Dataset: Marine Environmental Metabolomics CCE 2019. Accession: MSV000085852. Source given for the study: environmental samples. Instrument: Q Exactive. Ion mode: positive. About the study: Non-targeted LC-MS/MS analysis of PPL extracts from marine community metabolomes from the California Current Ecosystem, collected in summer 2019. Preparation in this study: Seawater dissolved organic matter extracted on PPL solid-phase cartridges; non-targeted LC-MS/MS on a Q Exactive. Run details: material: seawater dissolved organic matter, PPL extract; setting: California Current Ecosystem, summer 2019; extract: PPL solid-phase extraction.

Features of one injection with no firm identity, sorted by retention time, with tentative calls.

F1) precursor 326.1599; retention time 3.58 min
88.0399  0.21 = C3H6NO2+ | 111.0444  0.10 = C6H7O2+ | 139.0391  0.12 = C7H7O3+ | 152.0705  0.10 = C8H10NO2+ | 161.0960  0.10 = C11H13O+ | 167.0340  0.19 = C8H7O4+ | 169.0495  0.18 = C8H9O4+ | 185.0446  0.54 = C8H9O5+ | 199.0602  0.21 = C9H11O5+ | 202.1225  0.12 = C13H16NO+ | 220.1328  0.11 | 227.0547  0.18 | 230.1178  0.09 = C14H16NO2+ (C2H8O4 lost) | 234.1122  0.12 | 245.0654  0.99 | 248.0913  0.10 | 248.1279  0.17 | 259.0807  0.17 | 262.1075  0.10 = C14H16NO4+ (C2H8O2 lost) | 266.1391  0.44 = C14H20NO4+ (C2H4O2 lost) | 277.0918  0.16 | 280.1191  0.10 = C14H18NO5+ (C2H6O lost) | 280.1550  0.15 = C15H22NO4+ (CH2O2 lost) | 294.0987  0.12 | 308.1137  0.21 | 308.1501  0.21 = C16H22NO5+ (H2O lost) | 309.1378  0.14 | 326.1610  1.00 = precursor
Assignment: C16H24NO6+; most likely C16H23NO6 as [M+H]+. No structure assigned.

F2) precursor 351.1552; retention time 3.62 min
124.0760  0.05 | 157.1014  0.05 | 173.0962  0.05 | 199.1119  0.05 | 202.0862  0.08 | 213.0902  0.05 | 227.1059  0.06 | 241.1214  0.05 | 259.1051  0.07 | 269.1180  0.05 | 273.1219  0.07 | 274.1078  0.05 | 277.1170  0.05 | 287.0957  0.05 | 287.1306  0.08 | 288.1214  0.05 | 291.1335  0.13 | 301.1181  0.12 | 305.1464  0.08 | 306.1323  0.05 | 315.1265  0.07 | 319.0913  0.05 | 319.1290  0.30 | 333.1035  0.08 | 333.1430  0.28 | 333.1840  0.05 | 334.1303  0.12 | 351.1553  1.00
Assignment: Best ion formula, uncertain: C17H23N2O6+. This scan alone may not settle the call.

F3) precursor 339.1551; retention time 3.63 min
105.0702  0.12 = C8H9+ | 124.0758  0.12 = C7H10NO+ | 138.0550  0.14 = C7H8NO2+ | 145.1012  0.11 = C11H13+ | 173.0962  0.11 = C12H13O+ | 187.1118  0.10 = C13H15O+ | 201.0902  0.10 | 215.1054  0.11 | 229.1202  0.09 | 250.1073  0.09 = C13H16NO4+ (C3H7NO2 lost) | 251.1395  0.25 = C13H19N2O3+ (C3H4O3 lost) | 257.1163  0.09 | 261.1214  0.16 | 262.1072  0.09 = C14H16NO4+ (C2H7NO2 lost) | 275.1309  0.15 | 279.1330  0.14 | 289.1175  0.17 | 293.1015  0.09 | 293.1482  0.14 | 294.1321  0.13 | 303.1258  0.10 | 304.1195  0.11 = C16H18NO5+ (H2O + NH3 lost) | 307.1292  0.36 = C15H19N2O5+ (CH4O lost) | 321.1035  0.12 | 321.1436  0.49 | 322.1297  0.28 = C16H20NO6+ (NH3 lost) | 324.1679  0.25 | 339.1550  1.00 = precursor
Assignment: Ion formula C16H23N2O6+; adduct and structure open. This scan alone may not settle the call.
Chance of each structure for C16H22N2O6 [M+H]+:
- 11% Pyriferine b, C=C1CCC(OC)C(=O)C1=C(O)C1(C)NC(=O)CCC(N)C(=O)O1
- 89% not listed

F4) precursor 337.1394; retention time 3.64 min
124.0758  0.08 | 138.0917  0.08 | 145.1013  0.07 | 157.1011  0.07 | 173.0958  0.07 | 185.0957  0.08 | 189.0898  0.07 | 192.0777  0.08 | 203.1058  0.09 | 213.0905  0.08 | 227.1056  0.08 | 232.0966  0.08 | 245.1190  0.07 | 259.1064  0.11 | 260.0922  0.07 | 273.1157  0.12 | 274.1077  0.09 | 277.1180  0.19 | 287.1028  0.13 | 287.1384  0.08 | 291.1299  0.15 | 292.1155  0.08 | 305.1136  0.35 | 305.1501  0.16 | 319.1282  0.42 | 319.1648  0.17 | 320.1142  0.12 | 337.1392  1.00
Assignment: Ion formula C16H21N2O6+; adduct and structure open.

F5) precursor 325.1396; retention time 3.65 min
124.0758  0.18 = C7H10NO+ | 138.0549  0.14 = C7H8NO2+ | 145.1010  0.16 = C11H13+ | 159.0806  0.13 = C11H11O+ | 173.0962  0.16 = C12H13O+ | 191.0833  0.20 | 191.1057  0.14 | 201.0903  0.16 | 215.1055  0.15 | 219.1023  0.17 = C13H15O3+ | 234.1123  0.13 = C13H16NO3+ (C2H5NO3 lost) | 236.1284  0.13 = C13H18NO3+ (C2H3NO3 lost) | 243.1015  0.14 | 247.1063  0.15 | 248.0917  0.16 = C13H14NO4+ (C2H7NO2 lost) | 261.1149  0.21 | 262.1076  0.18 = C14H16NO4+ (CH5NO2 lost) | 265.1176  0.24 | 275.1025  0.34 = C14H15N2O4+ (CH6O2 lost) | 279.1323  0.35 | 280.1183  0.22 = C14H18NO5+ (CH3NO lost) | 289.1102  0.17 | 293.1133  0.45 = C14H17N2O5+ (CH4O lost) | 293.1493  0.19 | 307.1272  0.64 | 307.1654  0.25 | 308.1132  0.34 = C15H18NO6+ (NH3 lost) | 325.1388  1.00 = precursor
Assignment: Ion formula C15H21N2O6+; adduct and structure open. This scan alone may not settle the call.

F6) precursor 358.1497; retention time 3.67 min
81.0705  0.20 = C6H9+ | 84.0449  0.17 | 100.0764  0.24 | 109.0650  0.26 = C7H9O+ | 123.1045  0.24 | 130.0864  0.29 | 141.0911  0.28 = C8H13O2+ | 144.0658  0.72 | 148.1120  0.26 | 173.0960  0.18 = C12H13O+ | 175.0754  0.17 = C11H11O2+ | 189.0909  0.21 = C12H13O2+ | 203.1065  0.19 = C13H15O2+ | 217.0860  0.29 = C13H13O3+ | 231.1016  0.31 = C14H15O3+ | 235.0963  0.19 = C13H15O4+ | 245.0801  0.17 | 249.1120  0.24 = C14H17O4+ | 259.0966  0.31 = C15H15O4+ (CH9NO4 lost) | 263.0935  0.25 | 277.1089  0.61 = C15H17O5+ (CH7NO3 lost) | 295.1175  0.53 = C15H19O6+ (CH5NO2 lost) | 305.1037  0.48 = C16H17O6+ (2 H2O + NH3 lost) | 305.1404  0.30 | 323.1147  1.00 | 323.1508  0.31 | 340.1398  0.17 = C16H22NO7+ (H2O lost) | 341.1259  0.57
Assignment: Ion formula C16H24NO8+; adduct and structure open.

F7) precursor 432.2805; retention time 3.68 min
87.0447  0.05 = C4H7O2+ | 89.0603  1.00 = C4H9O2+ (piece *CCOCCO) | 133.0861  0.70 = C6H13O3+ (piece *CCOCCOCCO) | 177.1122  0.17 = C8H17O4+ (piece *CCOCCOCCOCCO) | 351.1060  0.05 | 379.1381  0.05 | 397.1106  0.05 | 415.2538  0.16 = C18H39O10+ (NH3 lost)
Assignment: Likely Nonaethylene glycol, OCCOCCOCCOCCOCCOCCOCCOCCOCCO (C18H38O10, [M+NH4]+). Likely class: Organooxygen compounds.
Chance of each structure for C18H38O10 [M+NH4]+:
- 85% Nonaethylene glycol, OCCOCCOCCOCCOCCOCCOCCOCCOCCO
- 15% not listed

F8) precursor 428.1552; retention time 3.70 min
83.0498  0.69 = C5H7O+ | 85.0290  0.38 = C4H5O2+ | 99.0446  0.11 = C5H7O2+ | 111.0444  0.92 = C6H7O2+ | 113.0236  0.29 = C5H5O3+ | 117.0549  0.11 = C5H9O3+ | 127.0396  0.13 = C6H7O3+ | 129.0548  0.31 = C6H9O3+ | 131.0340  0.21 = C5H7O4+ | 145.0494  0.10 = C6H9O4+ | 155.0339  0.90 = C7H7O4+ | 171.0653  0.73 = C8H11O4+ | 173.0447  0.61 = C7H9O5+ | 189.0758  1.00 = C8H13O5+ | 301.1061  0.13 | 315.0864  0.10 = C17H15O6+ | 315.1228  0.11 = C18H19O5+ | 329.1020  0.13 = C18H17O6+ (CH9NO4 lost) | 329.1388  0.19 | 347.1126  0.32 = C18H19O7+ (CH7NO3 lost) | 347.1498  0.14 | 357.1335  0.11 | 365.1240  0.22 = C18H21O8+ (CH5NO2 lost) | 375.1071  0.25 | 375.1449  0.22 | 393.1179  0.42 = C19H21O9+ (H2O + NH3 lost) | 393.1565  0.26 | 411.1235  0.29
Assignment: C19H26NO10+; most likely C19H22O10 as [M+NH4]+. No structure assigned.

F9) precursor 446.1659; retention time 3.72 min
89.0604  0.24 = C4H9O2+ | 103.0395  0.27 = C4H7O3+ | 243.1014  0.25 = C15H15O3+ | 255.1019  0.23 = C16H15O3+ | 259.0975  0.35 | 273.1129  0.29 = C16H17O4+ | 287.0922  0.37 = C16H15O5+ | 287.1288  0.23 = C17H19O4+ | 289.1077  0.25 = C16H17O5+ | 301.1076  0.36 = C17H17O5+ | 305.1025  0.42 = C16H17O6+ | 315.1236  0.23 = C18H19O5+ | 319.1177  0.38 = C17H19O6+ | 329.1040  0.23 = C18H17O6+ | 333.0971  0.46 = C17H17O7+ | 337.1289  0.28 = C17H21O7+ | 347.1128  0.57 = C18H19O7+ (CH9NO4 lost) | 347.1499  0.26 | 351.1081  0.41 = C17H19O8+ (C2H9NO3 lost) | 365.1236  0.91 = C18H21O8+ (CH7NO3 lost) | 375.1035  0.34 | 375.1483  0.41 | 379.1005  0.30 | 383.1346  0.44 = C18H23O9+ (CH5NO2 lost) | 393.1134  0.77 | 393.1650  0.38 = C16H27NO10+• | 411.1252  1.00 | 429.1335  0.27
Assignment: Best ion formula, uncertain: C19H28NO11+.

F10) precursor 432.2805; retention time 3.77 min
87.0447  0.06 = C4H7O2+ | 89.0603  1.00 = C4H9O2+ (piece *CCOCCO) | 133.0861  0.67 = C6H13O3+ (piece *CCOCCOCCO) | 177.1123  0.18 = C8H17O4+ (piece *CCOCCOCCOCCO) | 333.1331  0.05 | 351.1064  0.07 | 351.1439  0.04 | 369.1145  0.04 | 379.1001  0.04 | 379.1385  0.06 | 397.1034  0.06 | 397.1579  0.05 | 415.2540  0.16 = C18H39O10+ (NH3 lost)
Assignment: Likely Nonaethylene glycol, OCCOCCOCCOCCOCCOCCOCCOCCOCCO (C18H38O10, [M+NH4]+). Likely class: Organooxygen compounds.
Chance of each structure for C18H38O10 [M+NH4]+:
- 83% Nonaethylene glycol, OCCOCCOCCOCCOCCOCCOCCOCCOCCO
- 17% not listed

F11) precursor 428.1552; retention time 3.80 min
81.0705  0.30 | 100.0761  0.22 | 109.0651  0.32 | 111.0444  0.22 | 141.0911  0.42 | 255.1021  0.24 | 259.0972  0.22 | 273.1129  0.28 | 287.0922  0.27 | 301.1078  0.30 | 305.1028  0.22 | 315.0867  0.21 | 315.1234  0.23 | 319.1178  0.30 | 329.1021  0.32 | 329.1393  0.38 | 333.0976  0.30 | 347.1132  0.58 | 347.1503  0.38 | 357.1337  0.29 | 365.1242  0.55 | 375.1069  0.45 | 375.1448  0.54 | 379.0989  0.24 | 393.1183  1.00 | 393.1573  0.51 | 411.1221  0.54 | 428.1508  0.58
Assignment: Mass differences fit H2O + NH3 to 393.1183. Low-mass fragments fit 141.0911 C8H13O2+, 111.0444 C6H7O2+, 109.0651 C7H9O+, 100.0761 C5H10NO+, 81.0705 C6H9+. Formula candidates: C19H26NO10+, score 0.44. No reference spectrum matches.

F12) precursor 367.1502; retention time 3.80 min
81.0705  0.62 = C6H9+ | 84.0814  0.72 = C5H10N+ | 95.0860  0.24 = C7H11+ | 98.0970  0.37 = C6H12N+ | 138.0551  0.31 = C7H8NO2+ | 173.0964  0.20 = C12H13O+ | 189.0900  0.16 | 201.0905  0.19 | 215.1063  0.23 = C14H15O2+ | 243.0999  0.21 | 257.1179  0.18 = C16H17O3+ | 271.1009  0.17 | 285.1135  0.21 | 289.1154  0.33 | 303.1254  0.30 | 304.1190  0.16 = C16H18NO5+ (CH5NO2 lost) | 307.1273  0.28 | 317.1123  0.30 | 321.1385  0.30 | 323.1603  0.24 = C16H23N2O5+ (CO2 lost) | 331.1211  0.26 | 335.1239  0.66 = C16H19N2O6+ (CH4O lost) | 335.1614  0.21 | 349.1371  0.70 | 349.1766  0.16 | 349.3214  0.63 | 350.1228  0.30 | 367.1483  1.00 = precursor
Assignment: C17H23N2O7+; most likely C17H22N2O7 as [M+H]+. No structure assigned. This scan alone may not settle the call.

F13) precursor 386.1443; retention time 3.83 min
173.0960  0.22 = C12H13O+ | 215.1071  0.25 = C14H15O2+ | 217.0861  0.28 = C13H13O3+ | 227.1067  0.24 = C15H15O2+ | 231.1015  0.30 = C14H15O3+ | 245.0802  0.26 | 245.1172  0.31 = C15H17O3+ | 259.0970  0.35 = C15H15O4+ | 259.1329  0.28 = C16H19O3+ | 261.1123  0.27 = C15H17O4+ | 273.1122  0.25 = C16H17O4+ | 277.1076  0.32 = C15H17O5+ | 287.0919  0.26 = C16H15O5+ (CH9NO4 lost) | 287.1283  0.48 | 291.0869  0.35 = C15H15O6+ (C2H9NO3 lost) | 291.1230  0.27 = C16H19O5+ (CH5NO4 lost) | 305.1021  0.62 = C16H17O6+ (CH7NO3 lost) | 305.1390  0.54 | 309.0987  0.22 = C15H17O7+ (C2H7NO2 lost) | 315.1234  0.32 | 323.1131  0.68 = C16H19O7+ (CH5NO2 lost) | 323.1494  0.27 | 333.0966  0.50 | 333.1339  0.76 | 351.1072  1.00 | 351.1445  1.00 | 369.1184  0.64 = C17H21O9+ (NH3 lost) | 369.1559  0.44
Assignment: Ion formula C17H24NO9+; adduct and structure open.

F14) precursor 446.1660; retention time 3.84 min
89.0603  0.36 = C4H9O2+ | 103.0394  0.62 = C4H7O3+ | 133.0861  0.31 = C6H13O3+ | 201.0906  0.31 = C13H13O2+ | 215.1071  0.30 = C14H15O2+ | 217.0858  0.31 = C13H13O3+ | 259.0958  0.29 | 263.0900  0.28 | 273.1118  0.31 | 287.0919  0.37 = C16H15O5+ | 301.1075  0.34 = C17H17O5+ | 305.1026  0.40 = C16H17O6+ | 319.1174  0.44 = C17H19O6+ | 333.0969  0.57 = C17H17O7+ | 333.1338  0.29 = C18H21O6+ | 337.1285  0.29 = C17H21O7+ | 347.1127  0.54 = C18H19O7+ (CH9NO4 lost) | 351.1076  0.49 = C17H19O8+ (C2H9NO3 lost) | 365.1233  0.93 = C18H21O8+ (CH7NO3 lost) | 375.1032  0.35 | 375.1469  0.33 | 379.0996  0.41 | 383.1325  0.53 | 393.1123  0.79 | 393.1559  0.42 | 411.1248  1.00 | 411.1692  0.32 | 429.1341  0.34
Assignment: Best ion formula, uncertain: C19H28NO11+.

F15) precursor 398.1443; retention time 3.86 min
83.0498  0.22 = C5H7O+ | 215.1069  0.24 = C14H15O2+ | 229.1219  0.23 | 243.1022  0.25 = C15H15O3+ | 257.0813  0.22 = C15H13O4+ | 257.1174  0.30 = C16H17O3+ | 271.1009  0.25 | 271.1302  0.27 | 285.1123  0.25 = C17H17O4+ | 289.1073  0.25 = C16H17O5+ | 299.1280  0.42 | 303.1233  0.25 = C17H19O5+ (CH5NO4 lost) | 317.1023  0.45 = C17H17O6+ (CH7NO3 lost) | 317.1389  0.52 | 320.1146  0.34 = C16H18NO6+ (C2H6O3 lost) | 327.1230  0.26 | 335.1130  0.51 = C17H19O7+ (CH5NO2 lost) | 335.1508  0.33 | 345.0965  0.27 | 345.1337  0.75 | 348.1049  0.25 | 363.1075  0.79 = C18H19O8+ (H2O + NH3 lost) | 363.1451  1.00 | 366.1141  0.25 | 380.1284  0.41 | 380.1771  0.25 | 381.1195  0.54 = C18H21O9+ (NH3 lost) | 381.1577  0.75
Assignment: Ion formula C18H24NO9+; adduct and structure open.

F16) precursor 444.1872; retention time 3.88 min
86.0971  0.34 | 144.0656  0.62 | 243.1012  0.35 | 271.0969  0.29 | 285.1125  0.30 = C17H17O4+ | 289.1074  0.27 | 299.1282  0.31 = C18H19O4+ | 303.1229  0.28 = C17H19O5+ | 313.1074  0.26 = C18H17O5+ | 317.1017  0.33 | 317.1386  0.36 = C18H21O5+ | 327.1232  0.26 = C19H19O5+ | 331.1177  0.44 = C18H19O6+ | 335.1121  0.26 | 345.0968  0.27 = C18H17O7+ (C2H13NO3 lost) | 345.1335  0.58 = C19H21O6+ (CH9NO4 lost) | 349.0939  0.26 = C17H17O8+ (C3H13NO2 lost) | 349.1282  0.38 = C18H21O7+ (C2H9NO3 lost) | 363.1069  0.53 | 363.1441  0.60 = C19H23O7+ (CH7NO3 lost) | 373.1284  0.45 = C20H21O7+ (H9NO3 lost) | 377.1268  0.31 | 381.1130  0.37 | 391.1003  0.40 | 391.1393  0.75 = C20H23O8+ (2 H2O + NH3 lost) | 409.1087  0.50 | 409.1564  1.00 | 427.1700  0.33
Assignment: Ion formula C20H30NO10+; adduct and structure open.

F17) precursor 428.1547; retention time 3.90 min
83.0497  0.33 = C5H7O+ | 169.0498  0.24 = C8H9O4+ | 241.1225  0.25 = C16H17O2+ | 243.1022  0.24 = C15H15O3+ | 257.1178  0.23 = C16H17O3+ | 259.0958  0.27 | 269.1180  0.23 = C17H17O3+ | 273.1124  0.24 = C16H17O4+ | 287.0917  0.25 = C16H15O5+ | 287.1286  0.24 = C17H19O4+ | 301.1075  0.37 = C17H17O5+ | 315.0864  0.24 = C17H15O6+ | 315.1234  0.27 = C18H19O5+ | 319.1176  0.30 = C17H19O6+ | 329.1014  0.38 | 329.1389  0.44 | 333.0972  0.34 = C17H17O7+ (C2H9NO3 lost) | 333.1339  0.24 = C18H21O6+ (CH5NO4 lost) | 347.1126  0.68 = C18H19O7+ (CH7NO3 lost) | 347.1494  0.44 | 357.1339  0.31 | 365.1209  0.56 | 375.1069  0.46 | 375.1449  0.58 | 393.1180  1.00 = C19H21O9+ (H2O + NH3 lost) | 393.1559  0.73 | 411.1204  0.61 | 411.1702  0.30
Assignment: C19H26NO10+; most likely C19H22O10 as [M+NH4]+. No structure assigned.

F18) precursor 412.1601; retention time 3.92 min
83.0499  0.21 = C5H7O+ | 227.1066  0.20 = C15H15O2+ | 239.1070  0.19 = C16H15O2+ | 243.1018  0.19 = C15H15O3+ | 257.1175  0.19 = C16H17O3+ | 271.0972  0.28 = C16H15O4+ | 285.1127  0.37 = C17H17O4+ | 303.1232  0.27 = C17H19O5+ | 313.1069  0.34 = C18H17O5+ (CH9NO4 lost) | 313.1442  0.28 | 317.1035  0.24 = C17H17O6+ (C2H9NO3 lost) | 331.1176  0.63 = C18H19O6+ (CH7NO3 lost) | 331.1545  0.27 | 335.1134  0.23 = C17H19O7+ (C2H7NO2 lost) | 338.1955  0.20 | 341.1387  0.20 | 349.1294  0.53 = C18H21O7+ (CH5NO2 lost) | 359.1128  0.55 = C19H19O7+ (2 H2O + NH3 lost) | 359.1502  0.38 | 362.1231  0.23 | 363.1074  0.20 = C18H19O8+ (CH7NO lost) | 376.1396  0.19 = C19H22NO7+ (2 H2O lost) | 377.1237  1.00 = C19H21O8+ (H2O + NH3 lost) | 377.1615  0.45 | 380.1328  0.27 | 394.1488  0.38 | 395.1314  0.88 | 412.1579  0.39 = precursor
Assignment: C19H26NO9+; most likely C19H22O9 as [M+NH4]+. No structure assigned.

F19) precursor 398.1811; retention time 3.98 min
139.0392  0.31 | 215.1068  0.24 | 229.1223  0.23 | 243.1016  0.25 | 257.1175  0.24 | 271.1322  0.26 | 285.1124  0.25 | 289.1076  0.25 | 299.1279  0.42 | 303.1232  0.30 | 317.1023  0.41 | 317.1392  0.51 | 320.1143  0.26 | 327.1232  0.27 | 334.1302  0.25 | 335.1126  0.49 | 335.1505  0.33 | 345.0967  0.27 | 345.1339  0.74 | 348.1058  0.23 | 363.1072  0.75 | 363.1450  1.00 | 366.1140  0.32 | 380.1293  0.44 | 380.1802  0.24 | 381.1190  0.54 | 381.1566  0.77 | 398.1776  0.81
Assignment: Mass differences fit NH3 to 381.1566, H2O + NH3 to 363.1450. Low-mass fragments fit 139.0392 C7H7O3+. No confident formula. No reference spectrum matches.
